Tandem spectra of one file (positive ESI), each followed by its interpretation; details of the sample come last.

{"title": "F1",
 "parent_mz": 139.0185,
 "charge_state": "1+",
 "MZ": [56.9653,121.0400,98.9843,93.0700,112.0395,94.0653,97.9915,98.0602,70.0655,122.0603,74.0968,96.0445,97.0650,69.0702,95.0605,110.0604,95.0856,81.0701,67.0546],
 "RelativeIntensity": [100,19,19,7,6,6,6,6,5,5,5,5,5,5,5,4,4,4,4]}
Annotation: Not annotated. tR 2.8 min.

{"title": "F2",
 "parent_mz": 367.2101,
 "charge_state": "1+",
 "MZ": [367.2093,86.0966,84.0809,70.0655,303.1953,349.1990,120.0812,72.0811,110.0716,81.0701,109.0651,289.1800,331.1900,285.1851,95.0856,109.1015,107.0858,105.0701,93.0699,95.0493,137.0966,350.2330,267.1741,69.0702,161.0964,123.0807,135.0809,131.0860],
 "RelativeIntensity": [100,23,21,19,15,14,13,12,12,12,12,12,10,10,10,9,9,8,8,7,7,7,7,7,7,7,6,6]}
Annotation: Mass differences fit H2O to 349.1990, 2 H2O to 331.1900, CH2O2 + H2O to 303.1953. Small ions: 137.0966 C9H13O+, 135.0809 C9H11O+, 131.0860 C10H11+, 123.0807 C8H11O+, 120.0812 C8H10N+, 110.0716 C5H8N3+, 109.1015 C8H13+, 109.0651 C7H9O+, 107.0858 C8H11+, 105.0701 C8H9+, 95.0856 C7H11+, 95.0493 C6H7O+, 93.0699 C7H9+, 86.0966 C5H12N+, 84.0809 C5H10N+, 81.0701 C6H9+, 72.0811 C4H10N+, 70.0655 C4H8N+, 69.0702 C5H9+. Often a marker: 120.0812 (phenylalanine immonium), 110.0716 (histidine immonium), 86.0966 (leucine or isoleucine immonium); isomers are possible. tR 2.8 min.

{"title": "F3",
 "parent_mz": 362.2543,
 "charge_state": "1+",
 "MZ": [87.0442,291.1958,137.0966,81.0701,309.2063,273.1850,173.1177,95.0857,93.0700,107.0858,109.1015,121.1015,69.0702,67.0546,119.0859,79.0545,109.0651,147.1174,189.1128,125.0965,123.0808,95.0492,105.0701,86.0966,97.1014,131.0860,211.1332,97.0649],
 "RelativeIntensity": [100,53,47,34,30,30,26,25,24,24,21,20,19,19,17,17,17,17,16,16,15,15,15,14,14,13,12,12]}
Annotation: Tentatively delta14-9-PhytoF, CCC(O)C=CC(O)C1CC(O)C(CCCCCCCC(=O)O)O1 or a related isomer (C18H32O6, [M+NH4]+). Estimated probability 0.58. tR 2.8 min.
Annotated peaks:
  67.0546 C5H7+
  69.0702 C5H9+
  79.0545 C6H7+
  81.0701 C6H9+
  87.0442 C4H7O2+
  93.0700 C7H9+
  95.0492 C6H7O+
  95.0857 C7H11+
  97.0649 C6H9O+
  97.1014 C7H13+
  105.0701 C8H9+
  107.0858 C8H11+
  109.0651 C7H9O+
  109.1015 C8H13+
  119.0859 C9H11+
  121.1015 C9H13+
  123.0808 C8H11O+
  125.0965 C8H13O+
  131.0860 C10H11+
  137.0966 C9H13O+
  147.1174 C11H15+
  173.1177 C9H17O3+
  189.1128 C9H17O4+
  273.1850 C18H25O2+ (H11NO4 lost)
  291.1958 C18H27O3+ (H9NO3 lost)
  309.2063 C18H29O4+ (2 H2O + NH3 lost)
Chance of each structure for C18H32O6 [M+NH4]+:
  13% delta14-10-PhytoF, CCC(O)C=CC1OC(C(O)CCCCCCCC(=O)O)CC1O
  9% delta14-9-PhytoF, CCC(O)C=CC(O)C1CC(O)C(CCCCCCCC(=O)O)O1
  4% delta10-13-PhytoF, CCC1OC(C(O)C=CC(O)CCCCCCCC(=O)O)CC1O
  4% FA 18:2+4O, CCC(O)C1CC(O)C(C=CC(O)CCCCCCCC(=O)O)O1
  70% other

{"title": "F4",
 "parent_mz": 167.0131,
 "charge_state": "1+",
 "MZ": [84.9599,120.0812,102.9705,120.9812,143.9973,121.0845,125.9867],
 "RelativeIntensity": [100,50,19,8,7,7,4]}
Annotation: Reads as calcium adduct ion (CaC5H7N2O2+). Estimated probability 0.86. tR 2.9 min.

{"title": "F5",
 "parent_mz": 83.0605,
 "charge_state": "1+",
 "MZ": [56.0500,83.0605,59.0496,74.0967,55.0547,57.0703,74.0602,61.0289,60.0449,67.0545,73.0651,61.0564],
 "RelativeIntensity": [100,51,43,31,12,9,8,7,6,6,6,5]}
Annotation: Tentatively Fomepizole, Cc1cn[nH]c1 (C4H6N2, [M+H]+). Class: Azoles. Estimated probability 0.63. tR 2.9 min.
Annotated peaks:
  56.0500 C3H6N+ (HCN lost)
  83.0605 C4H7N2+ precursor
Chance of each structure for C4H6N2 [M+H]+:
  63% Fomepizole, Cc1cn[nH]c1
  6% 4-methylimidazole, Cc1cnc[nH]1
  31% other

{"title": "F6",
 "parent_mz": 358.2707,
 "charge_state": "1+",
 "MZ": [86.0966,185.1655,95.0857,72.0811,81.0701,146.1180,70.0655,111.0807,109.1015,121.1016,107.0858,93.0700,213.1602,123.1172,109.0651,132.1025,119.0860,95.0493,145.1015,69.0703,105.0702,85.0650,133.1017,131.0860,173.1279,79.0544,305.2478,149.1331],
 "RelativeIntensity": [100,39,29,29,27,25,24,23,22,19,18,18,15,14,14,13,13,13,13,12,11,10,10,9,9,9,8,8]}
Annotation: Ion C18H36N3O4+, likely [M+H]+ of C18H35N3O4; structure open. This scan alone may not settle the call. Estimated probability 0.71. tR 3.0 min.
Annotated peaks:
  69.0703 C5H9+
  70.0655 C4H8N+
  72.0811 C4H10N+
  79.0544 C6H7+
  81.0701 C6H9+
  85.0650 C5H9O+
  86.0966 C5H12N+
  93.0700 C7H9+
  95.0493 C6H7O+
  95.0857 C7H11+
  105.0702 C8H9+
  107.0858 C8H11+
  109.0651 C7H9O+
  109.1015 C8H13+
  111.0807 C7H11O+
  119.0860 C9H11+
  121.1016 C9H13+
  123.1172 C9H15+
  131.0860 C10H11+
  132.1025 C6H14NO2+
  133.1017 C10H13+
  145.1015 C11H13+
  146.1180 C7H16NO2+
  149.1331 C11H17+
  173.1279 C8H17N2O2+
  185.1655 C10H21N2O+
  213.1602 C11H21N2O2+

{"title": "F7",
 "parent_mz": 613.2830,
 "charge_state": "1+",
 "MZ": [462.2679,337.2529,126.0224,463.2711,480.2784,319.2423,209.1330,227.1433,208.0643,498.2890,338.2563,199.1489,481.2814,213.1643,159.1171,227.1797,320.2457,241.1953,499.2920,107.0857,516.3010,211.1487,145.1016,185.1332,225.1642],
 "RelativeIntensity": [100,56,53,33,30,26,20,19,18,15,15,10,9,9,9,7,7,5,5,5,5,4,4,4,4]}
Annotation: Ion formula C26H49N2O10S2+; adduct and structure open. Class: Steroids and steroid derivatives. Estimated probability 0.99. tR 3.1 min.
Annotated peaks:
  107.0857 C8H11+
  126.0224 C2H8NO3S+
  145.1016 C11H13+
  159.1171 C12H15+
  185.1332 C14H17+
  199.1489 C15H19+
  208.0643 C7H14NO4S+
  211.1487 C16H19+
  213.1643 C16H21+
  225.1642 C17H21+
  227.1433 C16H19O+
  227.1797 C17H23+
  241.1953 C18H25+
  516.3010 C26H46NO7S+ (H3NO3S lost)

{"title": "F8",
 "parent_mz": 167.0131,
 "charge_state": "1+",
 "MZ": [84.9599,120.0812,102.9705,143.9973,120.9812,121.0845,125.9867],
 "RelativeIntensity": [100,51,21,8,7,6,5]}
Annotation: Reads as calcium adduct ion (CaC5H7N2O2+). This scan alone may not settle the call. Estimated probability 0.84. tR 3.1 min.

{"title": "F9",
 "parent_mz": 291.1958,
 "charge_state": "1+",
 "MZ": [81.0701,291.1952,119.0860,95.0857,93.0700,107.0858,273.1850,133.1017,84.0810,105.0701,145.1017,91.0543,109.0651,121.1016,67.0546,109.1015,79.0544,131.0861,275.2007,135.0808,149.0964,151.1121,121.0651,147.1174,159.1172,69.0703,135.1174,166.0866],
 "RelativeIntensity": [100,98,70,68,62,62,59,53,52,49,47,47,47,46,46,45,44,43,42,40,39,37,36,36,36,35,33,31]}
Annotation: Mass differences fit H2O to 273.1850. Small ions: 159.1172 C12H15+, 151.1121 C10H15O+, 149.0964 C10H13O+, 147.1174 C11H15+, 145.1017 C11H13+, 135.1174 C10H15+, 135.0808 C9H11O+, 133.1017 C10H13+, 131.0861 C10H11+, 121.1016 C9H13+, 121.0651 C8H9O+, 119.0860 C9H11+, 109.1015 C8H13+, 109.0651 C7H9O+, 107.0858 C8H11+, 105.0701 C8H9+, 95.0857 C7H11+, 93.0700 C7H9+, 91.0543 C7H7+, 84.0810 C5H10N+, 81.0701 C6H9+, 79.0544 C6H7+, 69.0703 C5H9+, 67.0546 C5H7+. Often a marker: 91.0543 (benzyl or tropylium), 84.0810 (lysine or pipecolate immonium); isomers are possible. tR 3.1 min.

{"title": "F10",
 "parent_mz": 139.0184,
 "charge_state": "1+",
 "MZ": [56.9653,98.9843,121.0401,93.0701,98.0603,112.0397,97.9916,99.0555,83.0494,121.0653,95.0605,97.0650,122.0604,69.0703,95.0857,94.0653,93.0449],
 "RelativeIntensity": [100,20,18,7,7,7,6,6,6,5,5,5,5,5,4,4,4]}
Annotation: Unknown. tR 3.2 min.

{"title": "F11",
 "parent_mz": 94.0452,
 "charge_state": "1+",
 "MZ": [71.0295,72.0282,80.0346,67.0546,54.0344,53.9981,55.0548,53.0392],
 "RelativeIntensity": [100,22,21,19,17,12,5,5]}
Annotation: Unassigned. tR 3.2 min.

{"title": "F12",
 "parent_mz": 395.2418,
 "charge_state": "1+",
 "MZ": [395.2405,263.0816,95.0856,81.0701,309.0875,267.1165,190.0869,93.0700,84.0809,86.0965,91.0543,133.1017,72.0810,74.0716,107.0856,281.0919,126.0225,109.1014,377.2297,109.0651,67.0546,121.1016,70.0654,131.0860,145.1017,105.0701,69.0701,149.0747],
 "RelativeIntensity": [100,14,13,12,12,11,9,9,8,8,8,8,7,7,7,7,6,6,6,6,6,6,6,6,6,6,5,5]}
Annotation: Small ions: 145.1017 C11H13+, 133.1017 C10H13+, 131.0860 C10H11+, 121.1016 C9H13+, 109.1014 C8H13+, 109.0651 C7H9O+, 107.0856 C8H11+, 105.0701 C8H9+, 95.0856 C7H11+, 93.0700 C7H9+, 91.0543 C7H7+, 86.0965 C5H12N+, 84.0809 C5H10N+, 81.0701 C6H9+, 74.0716 C2H8N3+, 72.0810 C4H10N+, 70.0654 C4H8N+, 69.0701 C5H9+, 67.0546 C5H7+. Often a marker: 91.0543 (benzyl or tropylium), 86.0965 (leucine or isoleucine immonium), 84.0809 (lysine or pipecolate immonium); isomers are possible. tR 3.3 min.

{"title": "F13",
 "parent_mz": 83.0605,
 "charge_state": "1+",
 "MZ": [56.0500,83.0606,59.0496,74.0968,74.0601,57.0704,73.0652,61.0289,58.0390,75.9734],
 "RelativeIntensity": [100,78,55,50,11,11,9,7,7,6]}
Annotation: Tentatively Fomepizole, Cc1cn[nH]c1 (C4H6N2, [M+H]+). tR 3.3 min.

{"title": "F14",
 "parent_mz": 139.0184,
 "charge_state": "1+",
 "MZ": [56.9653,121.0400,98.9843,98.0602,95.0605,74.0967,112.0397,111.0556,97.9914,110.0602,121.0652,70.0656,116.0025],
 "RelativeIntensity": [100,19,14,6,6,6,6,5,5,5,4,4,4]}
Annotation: Unassigned. tR 3.3 min.

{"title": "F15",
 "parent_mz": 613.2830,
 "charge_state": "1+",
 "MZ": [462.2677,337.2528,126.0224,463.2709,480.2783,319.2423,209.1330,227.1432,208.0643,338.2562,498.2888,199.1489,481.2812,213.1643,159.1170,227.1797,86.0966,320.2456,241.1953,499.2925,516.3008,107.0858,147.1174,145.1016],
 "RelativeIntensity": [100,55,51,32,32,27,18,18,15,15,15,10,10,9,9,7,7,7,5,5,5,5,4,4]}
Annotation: Ion formula C26H49N2O10S2+; adduct and structure open. Class: Steroids and steroid derivatives. Estimated probability 0.99. tR 3.4 min.
Annotated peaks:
  86.0966 C5H12N+
  107.0858 C8H11+
  126.0224 C2H8NO3S+
  145.1016 C11H13+
  147.1174 C11H15+
  159.1170 C12H15+
  199.1489 C15H19+
  208.0643 C7H14NO4S+
  213.1643 C16H21+
  227.1432 C16H19O+
  227.1797 C17H23+
  241.1953 C18H25+
  516.3008 C26H46NO7S+ (H3NO3S lost)

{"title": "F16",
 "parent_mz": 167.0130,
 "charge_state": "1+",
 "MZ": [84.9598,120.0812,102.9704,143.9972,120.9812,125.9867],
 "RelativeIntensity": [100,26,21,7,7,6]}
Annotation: Reads as calcium adduct ion (CaC5H7N2O2+). Estimated probability 0.86. tR 3.5 min.

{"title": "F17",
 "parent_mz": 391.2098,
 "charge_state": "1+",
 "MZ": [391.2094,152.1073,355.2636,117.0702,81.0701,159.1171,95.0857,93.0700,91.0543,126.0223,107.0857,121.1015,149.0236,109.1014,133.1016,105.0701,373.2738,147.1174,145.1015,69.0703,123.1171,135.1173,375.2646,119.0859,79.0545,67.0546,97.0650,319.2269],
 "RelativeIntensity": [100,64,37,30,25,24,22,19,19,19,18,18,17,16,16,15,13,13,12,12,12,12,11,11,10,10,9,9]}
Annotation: Small ions: 159.1171 C12H15+, 152.1073 C9H14NO+, 147.1174 C11H15+, 145.1015 C11H13+, 135.1173 C10H15+, 133.1016 C10H13+, 123.1171 C9H15+, 121.1015 C9H13+, 119.0859 C9H11+, 117.0702 C9H9+, 109.1014 C8H13+, 107.0857 C8H11+, 105.0701 C8H9+, 97.0650 C6H9O+, 95.0857 C7H11+, 93.0700 C7H9+, 91.0543 C7H7+, 81.0701 C6H9+, 79.0545 C6H7+, 69.0703 C5H9+, 67.0546 C5H7+. Often a marker: 91.0543 (benzyl or tropylium); isomers are possible. tR 3.5 min.

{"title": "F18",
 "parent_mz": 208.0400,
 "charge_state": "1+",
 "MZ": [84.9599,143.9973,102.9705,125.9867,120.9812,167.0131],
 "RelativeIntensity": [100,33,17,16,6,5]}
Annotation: Reads as calcium adduct ion (CaC7H10N3O2+). Estimated probability 0.80. tR 3.5 min.

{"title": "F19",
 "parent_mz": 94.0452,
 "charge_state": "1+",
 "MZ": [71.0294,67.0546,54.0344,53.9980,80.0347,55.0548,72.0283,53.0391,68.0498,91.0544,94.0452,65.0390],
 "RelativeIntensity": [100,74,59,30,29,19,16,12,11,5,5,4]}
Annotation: Unassigned. tR 3.6 min.

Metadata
Organism or sample type: Mus musculus
Mass spectrometer: Q Exactive
Study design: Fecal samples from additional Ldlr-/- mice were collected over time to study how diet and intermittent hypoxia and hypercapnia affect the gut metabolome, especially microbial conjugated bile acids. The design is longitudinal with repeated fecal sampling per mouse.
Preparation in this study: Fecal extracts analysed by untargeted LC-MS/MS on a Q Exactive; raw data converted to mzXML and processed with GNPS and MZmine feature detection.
Material: feces
Data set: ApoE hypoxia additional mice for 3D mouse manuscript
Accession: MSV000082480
